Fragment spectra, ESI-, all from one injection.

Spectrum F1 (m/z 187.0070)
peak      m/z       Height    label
1         79.9575   26.1
2         80.9654   7.7       HO3S-
3         107.0505  100.0     C7H7O- from *Oc1ccc(C)cc1
4         187.0071  48.8      C7H7O4S- (precursor)
Assignment: [M-H]- of C7H8O4S, probably p-Cresol sulfate, Cc1ccc(OS(=O)(=O)O)cc1. Retention time: 170 s. Collision energy 40.
Possible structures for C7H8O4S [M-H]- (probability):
- 0.74 p-Cresol sulfate, Cc1ccc(OS(=O)(=O)O)cc1
- 0.05 o-cresol sulfate, Cc1ccccc1OS(=O)(=O)O
- 0.21 other

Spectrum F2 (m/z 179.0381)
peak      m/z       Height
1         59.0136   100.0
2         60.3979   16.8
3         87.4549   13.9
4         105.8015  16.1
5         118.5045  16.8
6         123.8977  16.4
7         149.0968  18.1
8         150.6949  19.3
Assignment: C6H11O4S-; most likely C6H12O4S as [M-H]-. No structure assigned. Much of the strong signal is not assigned to this ion. The spectrum may be mixed. Retention time: 136 s. Collision energy 40.

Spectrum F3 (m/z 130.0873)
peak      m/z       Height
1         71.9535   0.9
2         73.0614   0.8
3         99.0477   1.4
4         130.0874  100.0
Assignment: Composition C6H12NO2-; not identified further. Retention time: 148 s. Collision energy 40.

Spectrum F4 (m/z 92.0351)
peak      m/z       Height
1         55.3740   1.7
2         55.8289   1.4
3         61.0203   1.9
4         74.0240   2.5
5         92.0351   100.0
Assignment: Ion formula probably C2H6NO3-. Another ion of the same compound would help confirm this. Retention time: 125 s. Collision energy 40.

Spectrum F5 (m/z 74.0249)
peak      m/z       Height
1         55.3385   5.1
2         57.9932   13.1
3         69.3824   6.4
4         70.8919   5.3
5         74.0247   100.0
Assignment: Tentatively Acetohydroxamic acid, CC(=O)NO (C2H5NO2, [M-H]-). Retention time: 129 s. Collision energy 40.

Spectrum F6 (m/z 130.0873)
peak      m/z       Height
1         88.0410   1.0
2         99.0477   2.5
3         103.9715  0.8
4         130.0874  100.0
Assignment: Ion formula probably C6H12NO2-. Retention time: 124 s. Collision energy 40.

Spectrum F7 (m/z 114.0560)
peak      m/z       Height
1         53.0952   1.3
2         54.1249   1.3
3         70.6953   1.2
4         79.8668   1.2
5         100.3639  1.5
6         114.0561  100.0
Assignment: Composition C5H8NO2-; not identified further. A better scan would help confirm this. Retention time: 131 s. Collision energy 40.

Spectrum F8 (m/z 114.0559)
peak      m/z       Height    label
1         68.0505   1.2       C4H6N-
2         75.9096   0.9
3         114.0560  100.0     C5H8NO2- (precursor)
Assignment: Composition C5H8NO2-; not identified further. A better scan would help confirm this. Retention time: 143 s. Collision energy 40.

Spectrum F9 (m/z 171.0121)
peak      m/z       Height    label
1         76.9579   0.5
2         79.9575   6.4
3         89.0249   2.1       C3H5O3-
4         107.0506  7.7       C7H7O-
5         112.9853  0.6
6         171.0123  100.0     C7H7O3S- (precursor)
Assignment: Tentatively p-Toluenesulfonic acid, Cc1ccc(S(=O)(=O)O)cc1 (C7H8O3S, [M-H]-). Likely class: Benzene and substituted derivatives. Retention time: 208 s. Collision energy 40.
Possible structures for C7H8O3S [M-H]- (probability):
- 0.52 p-Toluenesulfonic acid, Cc1ccc(S(=O)(=O)O)cc1
- 0.23 2-Methylbenzenesulfonic acid, Cc1ccccc1S(=O)(=O)O
- 0.07 3-methylbenzenesulfonic acid, Cc1cccc(S(=O)(=O)O)c1
- 0.03 cyclohepta-1,3,6-triene-1-sulfonic acid, O=S(=O)(O)C1=CC=CCC=C1
- 0.15 other

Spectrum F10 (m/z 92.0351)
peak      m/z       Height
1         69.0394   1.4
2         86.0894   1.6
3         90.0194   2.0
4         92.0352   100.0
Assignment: Ion formula probably C2H6NO3-. Retention time: 185 s. Collision energy 40.

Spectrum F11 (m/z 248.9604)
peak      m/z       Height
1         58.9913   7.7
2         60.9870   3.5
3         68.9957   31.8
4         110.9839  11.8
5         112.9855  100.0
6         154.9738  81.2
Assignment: Likely inorganic or metal-containing ion. Retention time: 190 s. Collision energy 40.

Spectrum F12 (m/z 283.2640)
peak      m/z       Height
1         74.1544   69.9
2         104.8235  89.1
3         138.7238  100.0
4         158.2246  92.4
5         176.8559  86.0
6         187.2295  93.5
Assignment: Ion formula probably C18H35O2-. A better scan would help confirm this. Much of the strong signal is not assigned to this ion. Retention time: 188 s. Collision energy 40.

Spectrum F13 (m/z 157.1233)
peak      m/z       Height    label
1         59.0137   21.1      C2H3O2-
2         91.0862   0.9
3         135.1756  0.9
4         157.1235  100.0     C9H17O2- (precursor)
Assignment: C9H17O2-; most likely C9H18O2 as [M-H]-. No structure assigned. Retention time: 210 s. Collision energy 40.
Possible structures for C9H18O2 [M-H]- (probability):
- 0.26 Heptyl acetate, CCCCCCCOC(C)=O
- 0.74 other

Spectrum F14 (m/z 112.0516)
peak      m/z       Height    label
1         51.9774   0.7
2         68.0015   4.3       C2N2O-•
3         112.0516  100.0     C4H6N3O- (precursor)
Assignment: Composition C4H6N3O-; not identified further. A better scan would help confirm this. Retention time: 177 s. Collision energy 40.

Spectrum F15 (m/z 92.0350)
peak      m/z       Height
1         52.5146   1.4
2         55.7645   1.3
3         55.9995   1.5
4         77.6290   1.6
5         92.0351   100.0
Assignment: Ion formula probably C2H6NO3-. A better scan would help confirm this. Retention time: 173 s. Collision energy 40.

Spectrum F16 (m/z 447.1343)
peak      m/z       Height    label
1         78.9592   9.8       O3P-
2         96.9706   1.0
3         149.0010  8.4       C4H6O4P-
4         158.9253  1.5
5         179.0114  2.7       C5H8O5P-
6         347.0839  1.0
7         417.1245  1.8       C18H27O7P2-
8         431.1029  0.9       C18H25O8P2-
9         447.1350  100.0     C19H29O8P2- (precursor)
Assignment: Ion formula probably C19H29O8P2-. Retention time: 205 s. Collision energy 40.
Possible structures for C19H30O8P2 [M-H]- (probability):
- 0.47 CC(C)(C)c1ccc(OP2(=O)OCC3(COP(=O)(O)OC3)CO2)c(C(C)(C)C)c1
- 0.53 other

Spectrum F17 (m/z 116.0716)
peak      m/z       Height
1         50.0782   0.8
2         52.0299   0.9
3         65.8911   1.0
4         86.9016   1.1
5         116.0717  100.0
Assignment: Composition C5H10NO2-; not identified further. Retention time: 139 s. Collision energy 40.

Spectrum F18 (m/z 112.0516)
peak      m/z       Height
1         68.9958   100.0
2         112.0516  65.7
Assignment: Ion formula probably C4H6N3O-. Much of the strong signal is not assigned to this ion. Retention time: 198 s. Collision energy 40.

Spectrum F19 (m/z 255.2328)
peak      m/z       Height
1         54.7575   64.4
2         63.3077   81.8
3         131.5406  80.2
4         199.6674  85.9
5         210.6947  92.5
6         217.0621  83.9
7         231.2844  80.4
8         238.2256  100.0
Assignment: Composition C16H31O2-; not identified further. Much of the strong signal is not assigned to this ion. Retention time: 188 s. Collision energy 40.

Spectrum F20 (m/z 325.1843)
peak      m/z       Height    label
1         170.0035  0.7
2         183.0122  14.0      C8H7O3S-
3         184.0203  1.5       C8H8O3S-•
4         197.0285  0.8       C9H9O3S-
5         198.0358  0.5
6         325.1847  100.0     C18H29O3S- (precursor)
Assignment: Tentatively 4-dodecan-6-ylbenzenesulfonic acid, CCCCCCC(CCCCC)c1ccc(S(=O)(=O)O)cc1 or a related isomer (C18H30O3S, [M-H]-). Retention time: 163 s. Collision energy 40.
Possible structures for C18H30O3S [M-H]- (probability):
- 0.30 4-dodecan-3-ylbenzenesulfonic acid, CCCCCCCCCC(CC)c1ccc(S(=O)(=O)O)cc1
- 0.09 4-dodecan-2-ylbenzenesulfonic acid, CCCCCCCCCCC(C)c1ccc(S(=O)(=O)O)cc1
- 0.03 4-dodecan-6-ylbenzenesulfonic acid, CCCCCCC(CCCCC)c1ccc(S(=O)(=O)O)cc1
- 0.03 4-(4,6,8-trimethylnonan-3-yl)benzenesulfonic acid, CCC(c1ccc(S(=O)(=O)O)cc1)C(C)CC(C)CC(C)C
- 0.55 other

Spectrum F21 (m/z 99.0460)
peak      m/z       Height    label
1         57.0343   4.4       C3H5O-
2         59.0137   100.0     C2H3O2-
3         60.0169   5.1
4         67.9558   4.9
5         73.0297   22.2      C3H5O2-
6         73.0407   4.7
7         75.0742   4.7
8         80.0936   4.6
Assignment: Ion formula probably C5H7O2-. The spectrum may be mixed. Retention time: 200 s. Collision energy 40.

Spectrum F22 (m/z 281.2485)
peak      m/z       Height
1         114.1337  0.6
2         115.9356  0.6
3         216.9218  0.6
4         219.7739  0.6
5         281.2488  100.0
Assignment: Composition C18H33O2-; not identified further. Retention time: 187 s. Collision energy 40.

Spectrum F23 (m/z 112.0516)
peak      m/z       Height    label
1         58.0444   0.7
2         68.0017   3.4       C2N2O-•
3         112.0516  100.0     C4H6N3O- (precursor)
Assignment: Composition C4H6N3O-; not identified further. A better scan would help confirm this. Retention time: 129 s. Collision energy 40.

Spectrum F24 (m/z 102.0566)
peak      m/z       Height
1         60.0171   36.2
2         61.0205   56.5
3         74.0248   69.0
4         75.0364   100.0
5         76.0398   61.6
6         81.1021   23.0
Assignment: Mass differences fit C2H4 to 74.0248. Small ions: 76.0398 C2H6NO2-, 74.0248 C2H4NO2-. Retention time: 157 s. Collision energy 40.

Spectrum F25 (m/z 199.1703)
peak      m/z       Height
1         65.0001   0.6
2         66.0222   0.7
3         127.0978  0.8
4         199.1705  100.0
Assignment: Composition C12H23O2-; not identified further. Retention time: 197 s. Collision energy 40.

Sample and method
Species: Mus musculus
MS platform: Thermo Q Exactive Orbitrap
Sample metadata: extract: 80% methanol; strain: Rx-GFP knock-in EB5 embryonic stem cell line; material: embryonic stem cell derived eye organoids; treatment: none (no isotopic labeling); genotype: wild type
Title: Natural abundance of isotopic metabolite detection in mouse eye orgnaoids.
Repository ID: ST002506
